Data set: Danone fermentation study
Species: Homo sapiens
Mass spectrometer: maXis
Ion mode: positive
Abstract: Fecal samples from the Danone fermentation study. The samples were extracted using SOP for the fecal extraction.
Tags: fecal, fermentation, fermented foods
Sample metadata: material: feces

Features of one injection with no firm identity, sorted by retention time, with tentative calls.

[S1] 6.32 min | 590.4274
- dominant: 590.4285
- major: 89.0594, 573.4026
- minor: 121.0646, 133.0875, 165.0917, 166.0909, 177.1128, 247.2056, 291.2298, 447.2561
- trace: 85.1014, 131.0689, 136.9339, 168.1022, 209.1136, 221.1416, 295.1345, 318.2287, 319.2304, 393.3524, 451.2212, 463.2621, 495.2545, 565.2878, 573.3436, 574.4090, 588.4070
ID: Likely CCCCCCCCCc1ccc(OCCOCCOCCOCCOCCOCCOCCOCCO)cc1 (C31H56O9, [M+NH4]+). Likely class: Phenol ethers. Confidence 0.71.
Peak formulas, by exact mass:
  590.4285: C31H60NO9+ (precursor)
  573.4026: C31H57O9+ loss of NH3
  393.3524: C29H45+ loss of C2H15NO9
  319.2304: C23H29N+•
  318.2287: C16H32NO5+
  295.1345: C19H19O3+
  247.2056: C17H27O+ from *CCOc1ccc(CCCCCCCCC)cc1
  221.1416: C13H19NO2+•
  168.1022: C9H14NO2+
  165.0917: C10H13O2+
  121.0646: C8H9O+
  85.1014: C6H13+ from *CCCCCC
Chance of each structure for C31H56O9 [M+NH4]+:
  CCCCCCCCCc1ccc(OCCOCCOCCOCCOCCOCCOCCOCCO)cc1: 71%
  other: 29%

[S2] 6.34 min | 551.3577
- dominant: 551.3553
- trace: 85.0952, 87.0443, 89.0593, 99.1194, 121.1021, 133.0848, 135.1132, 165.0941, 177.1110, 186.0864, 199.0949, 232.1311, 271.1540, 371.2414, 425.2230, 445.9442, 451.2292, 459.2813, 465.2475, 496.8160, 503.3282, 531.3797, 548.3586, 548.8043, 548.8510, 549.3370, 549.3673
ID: Tentative composition C29H52NaO8+. This ion alone may not settle the call.

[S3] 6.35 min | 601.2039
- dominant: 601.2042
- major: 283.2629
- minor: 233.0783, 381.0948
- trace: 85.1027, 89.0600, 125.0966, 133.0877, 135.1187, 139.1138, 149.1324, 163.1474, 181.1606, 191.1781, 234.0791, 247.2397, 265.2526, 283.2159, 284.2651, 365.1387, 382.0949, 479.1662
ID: Tentative composition C32H34NaO10+. This scan alone may not settle the call.
